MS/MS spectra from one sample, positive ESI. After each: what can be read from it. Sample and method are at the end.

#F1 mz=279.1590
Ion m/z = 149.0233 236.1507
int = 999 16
Ion formula probably C16H23O4+. Class: Benzene and substituted derivatives. Confidence 0.55. tR 2.4 min.
Peak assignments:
149.0233: C8H5O3+
Chance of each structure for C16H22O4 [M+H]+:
Dibutyl phthalate, CCCCOC(=O)c1ccccc1C(=O)OCCCC: 0.27
something else: 0.73

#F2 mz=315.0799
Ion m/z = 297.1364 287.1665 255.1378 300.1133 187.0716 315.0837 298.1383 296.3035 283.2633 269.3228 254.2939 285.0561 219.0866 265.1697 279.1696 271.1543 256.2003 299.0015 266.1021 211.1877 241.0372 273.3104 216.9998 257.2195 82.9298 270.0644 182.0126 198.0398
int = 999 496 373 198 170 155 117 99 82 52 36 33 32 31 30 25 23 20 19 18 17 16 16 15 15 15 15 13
Composition C10H16N2NaO8+; not identified further. Another ion of the same compound would help confirm this. Much of the strong signal is not assigned to this ion. tR 2.4 min.

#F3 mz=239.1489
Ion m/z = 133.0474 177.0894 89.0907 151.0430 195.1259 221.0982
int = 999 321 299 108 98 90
Composition C10H23O6+; not identified further. A better scan would help confirm this. Much of the strong signal is not assigned to this ion. tR 2.4 min.

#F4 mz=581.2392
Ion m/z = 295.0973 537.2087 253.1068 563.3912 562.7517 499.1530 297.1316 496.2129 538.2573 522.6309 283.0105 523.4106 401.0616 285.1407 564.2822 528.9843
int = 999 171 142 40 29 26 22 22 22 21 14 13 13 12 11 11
Ion formula probably C33H33N4O6+. Class: Tetrapyrroles and derivatives. A better scan would help confirm this. Confidence 0.73. tR 2.5 min.
Peak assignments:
253.1068: C13H17O5+

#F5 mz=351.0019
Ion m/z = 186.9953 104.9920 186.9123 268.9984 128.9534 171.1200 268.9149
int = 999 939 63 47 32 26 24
Probably not a sample metabolite as such: salt cluster ion, C8H12O8Na5+. Confidence 0.97. tR 2.6 min.

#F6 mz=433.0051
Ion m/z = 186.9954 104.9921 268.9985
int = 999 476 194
Probably not a sample metabolite as such: salt cluster ion, C10H15O10Na6+. Confidence 0.87. tR 2.6 min.

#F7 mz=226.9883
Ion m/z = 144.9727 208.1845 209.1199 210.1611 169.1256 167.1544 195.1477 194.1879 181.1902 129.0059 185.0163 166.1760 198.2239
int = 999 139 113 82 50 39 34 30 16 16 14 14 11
Probably not a sample metabolite as such: salt cluster ion, C4H7O5Na4+. A better scan would help confirm this. Confidence 0.94. tR 2.7 min.

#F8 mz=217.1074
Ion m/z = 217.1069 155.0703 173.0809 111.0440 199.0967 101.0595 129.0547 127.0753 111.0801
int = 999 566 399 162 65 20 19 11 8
Mass differences fit H2O to 199.0967. By mass alone: 173.0809 C8H13O4+, 155.0703 C8H11O3+, 111.0440 C6H7O2+. tR 2.7 min.

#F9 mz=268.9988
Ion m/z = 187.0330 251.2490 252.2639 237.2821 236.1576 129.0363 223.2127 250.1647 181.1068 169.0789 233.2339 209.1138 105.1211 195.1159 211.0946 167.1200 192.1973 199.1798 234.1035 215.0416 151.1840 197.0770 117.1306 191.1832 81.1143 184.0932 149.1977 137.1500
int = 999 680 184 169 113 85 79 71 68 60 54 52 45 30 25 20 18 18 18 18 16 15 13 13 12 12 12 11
Probably not a sample metabolite as such: salt cluster ion, C6H9O6Na4+. A better scan would help confirm this. Confidence 0.87. tR 2.8 min.

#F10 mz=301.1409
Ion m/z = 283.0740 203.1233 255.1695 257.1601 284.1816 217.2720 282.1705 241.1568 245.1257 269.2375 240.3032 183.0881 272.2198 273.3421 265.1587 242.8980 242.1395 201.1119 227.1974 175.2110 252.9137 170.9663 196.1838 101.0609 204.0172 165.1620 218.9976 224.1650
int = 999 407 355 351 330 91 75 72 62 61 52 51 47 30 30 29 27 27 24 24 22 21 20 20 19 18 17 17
Ion formula probably C16H22NaO4+. Another ion of the same compound would help confirm this. tR 2.9 min.

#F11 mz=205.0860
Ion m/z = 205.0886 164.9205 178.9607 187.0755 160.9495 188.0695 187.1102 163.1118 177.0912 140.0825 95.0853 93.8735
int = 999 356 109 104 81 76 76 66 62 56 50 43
Mass differences fit H2O to 187.0755, CO to 177.0912. By mass alone: 95.0853 C7H11+. tR 3.0 min.

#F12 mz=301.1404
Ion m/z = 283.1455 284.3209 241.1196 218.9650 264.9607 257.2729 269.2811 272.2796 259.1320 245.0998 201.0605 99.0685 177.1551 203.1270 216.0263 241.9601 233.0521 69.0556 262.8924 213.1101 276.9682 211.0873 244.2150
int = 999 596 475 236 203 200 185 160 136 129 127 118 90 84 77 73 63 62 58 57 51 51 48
Composition C16H22NaO4+; not identified further. Another ion of the same compound would help confirm this. tR 3.3 min.

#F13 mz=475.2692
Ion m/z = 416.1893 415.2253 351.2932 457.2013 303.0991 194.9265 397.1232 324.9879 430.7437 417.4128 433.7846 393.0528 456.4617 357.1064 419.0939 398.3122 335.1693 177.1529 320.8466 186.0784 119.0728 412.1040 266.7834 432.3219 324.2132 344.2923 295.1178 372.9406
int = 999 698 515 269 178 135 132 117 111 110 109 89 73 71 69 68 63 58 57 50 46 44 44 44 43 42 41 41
Ion formula probably C28H35N4O3+. A better scan would help confirm this. Much of the strong signal is not assigned to this ion. tR 3.6 min.

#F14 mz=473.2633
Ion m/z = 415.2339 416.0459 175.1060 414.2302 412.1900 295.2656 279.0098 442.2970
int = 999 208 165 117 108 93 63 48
Ion formula probably C26H37N2O6+. Confidence 0.62. tR 4.0 min.
Peak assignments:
415.2339: C24H33NO5+•

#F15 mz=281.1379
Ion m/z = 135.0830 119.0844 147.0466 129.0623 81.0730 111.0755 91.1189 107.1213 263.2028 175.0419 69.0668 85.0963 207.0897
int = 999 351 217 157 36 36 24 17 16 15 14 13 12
Composition C15H21O5+; not identified further. A better scan would help confirm this. Much of the strong signal is not assigned to this ion. tR 4.1 min.

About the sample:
Species: Homo sapiens
Study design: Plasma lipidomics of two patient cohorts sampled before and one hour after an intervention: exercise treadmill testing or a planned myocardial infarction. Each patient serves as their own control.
This injection: method: LC-MS positive mode, Orbitrap Velos, CSH column; extract: modified Folch chloroform/methanol; material: plasma
Dataset: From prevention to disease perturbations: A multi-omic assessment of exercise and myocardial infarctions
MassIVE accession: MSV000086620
